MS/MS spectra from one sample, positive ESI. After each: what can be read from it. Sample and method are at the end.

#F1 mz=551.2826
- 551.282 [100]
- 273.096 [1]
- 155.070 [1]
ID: C24H48KO11+; most likely C24H48O11 as [M+K]+. No structure assigned. Another ion of the same compound would help confirm this. RT = 231 s.
Peak assignments: 273.096 C12H17O7+; 551.282 precursor

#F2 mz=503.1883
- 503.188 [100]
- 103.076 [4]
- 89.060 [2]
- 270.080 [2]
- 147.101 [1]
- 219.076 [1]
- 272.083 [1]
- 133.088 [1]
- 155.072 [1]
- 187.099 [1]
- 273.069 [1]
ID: C21H36KO11+; most likely C21H36O11 as [M+K]+. No structure assigned. Another ion of the same compound would help confirm this. RT = 235 s.
Peak assignments: 89.060 C4H9O2+; 103.076 C5H11O2+; 147.101 C7H15O3+; 270.080 C18H15K+•; 273.069 C17H14KO+; 503.188 precursor

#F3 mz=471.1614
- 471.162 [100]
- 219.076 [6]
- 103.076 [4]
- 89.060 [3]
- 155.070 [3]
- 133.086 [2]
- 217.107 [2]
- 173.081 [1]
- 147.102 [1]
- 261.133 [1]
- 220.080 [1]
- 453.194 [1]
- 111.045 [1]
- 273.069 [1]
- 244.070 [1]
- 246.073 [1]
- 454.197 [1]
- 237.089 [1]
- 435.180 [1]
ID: Small ions: 111.045 C6H7O2+, 89.060 C4H9O2+. Commonly read as 89.060 (polyethylene glycol unit), though other structures fit. RT = 241 s

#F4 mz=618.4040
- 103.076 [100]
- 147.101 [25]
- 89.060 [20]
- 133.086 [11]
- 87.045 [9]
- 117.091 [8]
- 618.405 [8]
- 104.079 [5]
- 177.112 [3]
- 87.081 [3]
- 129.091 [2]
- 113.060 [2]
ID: Tentatively C=CCOCCOCCOCCOCCOCCOCCOCCOCCOCCOCCOCCOCCOC (C28H56O13, [M+NH4]+). Likely class: Organooxygen compounds. RT = 234 s.
Peak assignments: 87.045 C4H7O2+; 89.060 C4H9O2+; 103.076 C5H11O2+; 117.091 C6H13O2+; 133.086 C6H13O3+; 147.101 C7H15O3+; 618.405 precursor
Candidates for C28H56O13 [M+NH4]+, with the chance of each: C=CCOCCOCCOCCOCCOCCOCCOCCOCCOCCOCCOCCOCCOC, p=0.57; COCCOCCOCCOCCOCCOCCOCCOCCOCCOCCOCCOC1CCCCO1, p=0.05; C=COCCCOCCOCCOCCOCCOCCOCCOCCOCCOCCOCCOCCOC, p=0.03; not listed, p=0.35

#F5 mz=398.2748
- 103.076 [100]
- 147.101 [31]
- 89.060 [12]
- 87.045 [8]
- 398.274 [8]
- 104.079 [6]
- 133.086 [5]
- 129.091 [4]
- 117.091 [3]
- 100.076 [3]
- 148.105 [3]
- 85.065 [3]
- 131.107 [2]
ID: Tentatively C=CCOCCOCCOCCOCCOCCOCCOCCOC (C18H36O8, [M+NH4]+). Likely class: Organooxygen compounds. RT = 232 s.
Peak assignments: 87.045 C4H7O2+; 89.060 C4H9O2+; 103.076 C5H11O2+; 133.086 C6H13O3+; 147.101 C7H15O3+; 398.274 precursor
Candidates for C18H36O8 [M+NH4]+, with the chance of each: C=CCOCCOCCOCCOCCOCCOCCOCCOC, p=0.68; not listed, p=0.32

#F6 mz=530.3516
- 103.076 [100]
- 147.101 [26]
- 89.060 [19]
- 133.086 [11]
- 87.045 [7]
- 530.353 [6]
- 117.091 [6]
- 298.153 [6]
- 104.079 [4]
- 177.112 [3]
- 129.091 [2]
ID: Tentatively C=CCOCCOCCOCCOCCOCCOCCOCCOCCOCCOCCOC (C24H48O11, [M+NH4]+). Likely class: Organooxygen compounds. RT = 237 s.
Peak assignments: 87.045 C4H7O2+; 89.060 C4H9O2+; 103.076 C5H11O2+; 117.091 C6H13O2+; 133.086 C6H13O3+; 147.101 C7H15O3+; 530.353 precursor
Candidates for C24H48O11 [M+NH4]+, with the chance of each: C=CCOCCOCCOCCOCCOCCOCCOCCOCCOCCOCCOC, p=0.55; C=COCCCOCCOCCOCCOCCOCCOCCOCCOCCOCCOC, p=0.03; not listed, p=0.42

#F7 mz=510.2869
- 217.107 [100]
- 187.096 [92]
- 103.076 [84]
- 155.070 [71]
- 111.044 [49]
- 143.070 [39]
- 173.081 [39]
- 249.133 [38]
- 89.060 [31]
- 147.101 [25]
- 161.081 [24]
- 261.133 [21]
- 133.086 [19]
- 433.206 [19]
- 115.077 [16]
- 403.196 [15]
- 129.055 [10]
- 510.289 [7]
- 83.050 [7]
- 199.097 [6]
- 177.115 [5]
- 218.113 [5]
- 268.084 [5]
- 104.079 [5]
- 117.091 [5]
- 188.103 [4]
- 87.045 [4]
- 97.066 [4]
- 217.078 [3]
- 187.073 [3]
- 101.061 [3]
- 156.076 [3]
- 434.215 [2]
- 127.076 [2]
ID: C23H44NO11+; most likely C23H40O11 as [M+NH4]+. No structure assigned. A better scan would help confirm this. RT = 235 s.
Peak assignments: 83.050 C5H7O+; 87.045 C4H7O2+; 89.060 C4H9O2+; 103.076 C5H11O2+; 111.044 C6H7O2+; 117.091 C6H13O2+; 129.055 C6H9O3+; 133.086 C6H13O3+; 143.070 C7H11O3+; 147.101 C7H15O3+; 161.081 C7H13O4+; 187.096 C9H15O4+; 199.097 C10H15O4+; 249.133 C11H21O6+; 261.133 C12H21O6+; 268.084 C12H14NO6+; 433.206 C20H33O10+ (C3H11NO lost); 510.289 precursor

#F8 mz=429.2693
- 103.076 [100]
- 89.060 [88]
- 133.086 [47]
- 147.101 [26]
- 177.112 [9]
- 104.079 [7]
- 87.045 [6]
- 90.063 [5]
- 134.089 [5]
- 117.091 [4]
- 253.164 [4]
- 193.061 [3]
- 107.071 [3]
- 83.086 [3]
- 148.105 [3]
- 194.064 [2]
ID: Likely nonaethylene glycol monomethyl ether, COCCOCCOCCOCCOCCOCCOCCOCCOCCO (C19H40O10, [M+H]+). Likely class: Organooxygen compounds. RT = 236 s.
Peak assignments: 87.045 C4H7O2+; 89.060 C4H9O2+; 103.076 C5H11O2+ (piece *CCOCCOC); 133.086 C6H13O3+; 147.101 C7H15O3+ (piece *CCOCCOCCOC); 177.112 C8H17O4+
Candidates for C19H40O10 [M+H]+, with the chance of each: nonaethylene glycol monomethyl ether, COCCOCCOCCOCCOCCOCCOCCOCCOCCO, p=0.76; not listed, p=0.24

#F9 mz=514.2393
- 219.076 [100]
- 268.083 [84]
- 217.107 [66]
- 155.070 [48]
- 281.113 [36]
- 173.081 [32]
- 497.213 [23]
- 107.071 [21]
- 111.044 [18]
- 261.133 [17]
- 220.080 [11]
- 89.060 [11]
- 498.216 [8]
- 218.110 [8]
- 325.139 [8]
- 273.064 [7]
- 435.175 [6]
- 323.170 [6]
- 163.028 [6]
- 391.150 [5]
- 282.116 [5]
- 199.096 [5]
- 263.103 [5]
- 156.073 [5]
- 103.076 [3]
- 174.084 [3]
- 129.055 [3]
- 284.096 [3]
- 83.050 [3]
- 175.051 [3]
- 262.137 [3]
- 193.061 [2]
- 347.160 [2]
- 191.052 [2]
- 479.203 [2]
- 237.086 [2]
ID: Ion formula probably C23H36N3O10+. RT = 241 s.
Peak assignments: 89.060 C4H9O2+; 107.071 C4H11O3+; 111.044 C6H7O2+; 199.096 C10H15O4+; 219.076 C11H11N2O3+; 261.133 C12H21O6+; 263.103 C13H15N2O4+; 268.083 C12H14NO6+; 281.113 C13H17N2O5+; 323.170 C14H27O8+; 325.139 C15H21N2O6+; 435.175 C21H27N2O8+ (C2H9NO2 lost); 497.213 C23H33N2O10+ (NH3 lost)

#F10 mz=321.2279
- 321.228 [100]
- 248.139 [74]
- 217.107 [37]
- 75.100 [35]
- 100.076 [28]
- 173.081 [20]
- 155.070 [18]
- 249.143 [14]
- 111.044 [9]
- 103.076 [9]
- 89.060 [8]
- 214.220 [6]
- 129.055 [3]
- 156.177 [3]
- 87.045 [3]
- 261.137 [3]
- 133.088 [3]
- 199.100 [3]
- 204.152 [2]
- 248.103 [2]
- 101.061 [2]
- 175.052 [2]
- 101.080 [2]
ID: [M+H]+ of C17H28N4O2; a weak lead is CCN(CC)C(=O)Nc1ccc(C)c(NC(=O)N(CC)CC)c1 or something close to it. RT = 233 s.
Peak assignments: 87.045 C4H7O2+; 100.076 C5H10NO+; 103.076 C5H11O2+; 111.044 C6H7O2+; 248.139 C13H18N3O2+ (C4H11N lost); 321.228 precursor
Candidates for C17H28N4O2 [M+H]+, with the chance of each: CCN(CC)C(=O)Nc1ccc(C)c(NC(=O)N(CC)CC)c1, p=0.31; CCN(CC)C(=O)Nc1cccc(NC(=O)N(CC)CC)c1C, p=0.04; not listed, p=0.65

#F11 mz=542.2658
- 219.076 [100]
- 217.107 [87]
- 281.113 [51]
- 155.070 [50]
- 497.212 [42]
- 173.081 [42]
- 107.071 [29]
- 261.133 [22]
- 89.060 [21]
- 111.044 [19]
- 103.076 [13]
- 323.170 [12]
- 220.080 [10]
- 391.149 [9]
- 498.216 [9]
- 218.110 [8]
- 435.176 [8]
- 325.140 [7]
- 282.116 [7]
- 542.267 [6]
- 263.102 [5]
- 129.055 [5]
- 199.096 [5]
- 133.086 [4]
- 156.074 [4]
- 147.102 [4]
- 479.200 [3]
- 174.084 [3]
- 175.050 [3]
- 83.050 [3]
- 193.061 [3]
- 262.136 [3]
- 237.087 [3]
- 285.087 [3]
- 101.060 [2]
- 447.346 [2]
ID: Small ions: 107.071 C4H11O3+, 89.060 C4H9O2+. Commonly read as 89.060 (polyethylene glycol unit), though other structures fit. RT = 239 s

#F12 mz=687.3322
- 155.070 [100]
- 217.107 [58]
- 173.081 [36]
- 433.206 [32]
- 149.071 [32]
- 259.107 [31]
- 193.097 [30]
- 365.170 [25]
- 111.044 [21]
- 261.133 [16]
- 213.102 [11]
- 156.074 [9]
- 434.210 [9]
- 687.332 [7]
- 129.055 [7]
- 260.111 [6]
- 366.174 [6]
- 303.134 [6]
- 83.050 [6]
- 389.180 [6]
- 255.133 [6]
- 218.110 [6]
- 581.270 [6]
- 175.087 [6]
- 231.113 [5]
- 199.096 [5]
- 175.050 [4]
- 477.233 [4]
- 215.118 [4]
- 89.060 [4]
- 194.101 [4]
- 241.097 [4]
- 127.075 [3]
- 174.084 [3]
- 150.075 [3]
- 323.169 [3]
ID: Ion formula probably C32H51N2O14+. RT = 233 s.
Peak assignments: 83.050 C5H7O+; 89.060 C4H9O2+; 111.044 C6H7O2+; 129.055 C6H9O3+; 149.071 C8H9N2O+; 175.050 C9H7N2O2+; 193.097 C10H13N2O2+; 199.096 C10H15O4+; 213.102 C13H13N2O+; 215.118 C13H15N2O+; 231.113 C13H15N2O2+; 255.133 C12H19N2O4+; 259.107 C14H15N2O3+; 261.133 C12H21O6+; 303.134 C16H19N2O4+; 365.170 C18H25N2O6+; 581.270 C28H41N2O11+; 687.332 precursor

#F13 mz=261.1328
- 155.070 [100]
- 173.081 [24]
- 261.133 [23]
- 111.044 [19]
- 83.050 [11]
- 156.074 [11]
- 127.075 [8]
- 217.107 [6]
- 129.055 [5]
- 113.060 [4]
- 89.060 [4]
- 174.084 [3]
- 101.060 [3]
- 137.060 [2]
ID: Likely magnesium adduct ion: MgC12H19N3O2+. RT = 236 s

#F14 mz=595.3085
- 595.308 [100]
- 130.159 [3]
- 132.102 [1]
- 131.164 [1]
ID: Ion formula C26H52KO12+; adduct and structure open. Another ion of the same compound would help confirm this. RT = 235 s

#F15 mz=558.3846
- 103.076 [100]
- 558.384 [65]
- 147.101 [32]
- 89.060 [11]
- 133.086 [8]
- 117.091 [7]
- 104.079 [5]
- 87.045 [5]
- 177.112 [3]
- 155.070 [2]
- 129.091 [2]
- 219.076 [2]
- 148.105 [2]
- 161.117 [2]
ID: C26H56NO11+; most likely C26H52O11 as [M+NH4]+. No structure assigned. RT = 233 s.
Peak assignments: 87.045 C4H7O2+; 89.060 C4H9O2+; 103.076 C5H11O2+; 117.091 C6H13O2+; 133.086 C6H13O3+; 147.101 C7H15O3+; 558.384 precursor
Candidates, with the chance of each: COCCOCCOCCOCCOCCOCCOCCOCCOCCCCC(=O)OC(C)(C)C as [M+NH4]+ (in silico), p=0.08; CCCNCCOCCOCCOCCOCCOCCOCCOCCOCCOCCOCCOC as [M+H]+, p=0.07; COCCOCCOCCOCCOCCOCCOCCOCCOC(C)C(=O)OC(C)CC(C)C as [M+NH4]+, p=0.03; not listed, p=0.82

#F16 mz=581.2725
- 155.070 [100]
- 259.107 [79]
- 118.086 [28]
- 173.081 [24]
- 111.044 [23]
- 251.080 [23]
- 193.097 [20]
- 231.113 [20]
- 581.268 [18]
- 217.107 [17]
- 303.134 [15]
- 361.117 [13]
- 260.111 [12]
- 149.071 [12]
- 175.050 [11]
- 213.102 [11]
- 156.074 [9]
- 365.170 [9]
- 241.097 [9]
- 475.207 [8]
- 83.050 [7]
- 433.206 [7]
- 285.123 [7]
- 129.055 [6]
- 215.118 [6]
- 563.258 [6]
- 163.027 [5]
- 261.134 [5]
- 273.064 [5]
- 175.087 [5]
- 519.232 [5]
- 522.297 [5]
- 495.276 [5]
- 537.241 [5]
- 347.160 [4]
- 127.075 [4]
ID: Small ions: 118.086 C5H12NO2+. RT = 236 s

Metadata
Organism or sample type: Homo sapiens
Instrument: Q Exactive
Study design: Swabs from human lips, tongue and teeth were profiled by LC-MS/MS to build a 3D spatial map of mouth metabolites.
Preparation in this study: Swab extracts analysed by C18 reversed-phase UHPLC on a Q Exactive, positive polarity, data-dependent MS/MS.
Material: mouth swab
Method: C18 RP-UHPLC, Q Exactive, positive mode
Study: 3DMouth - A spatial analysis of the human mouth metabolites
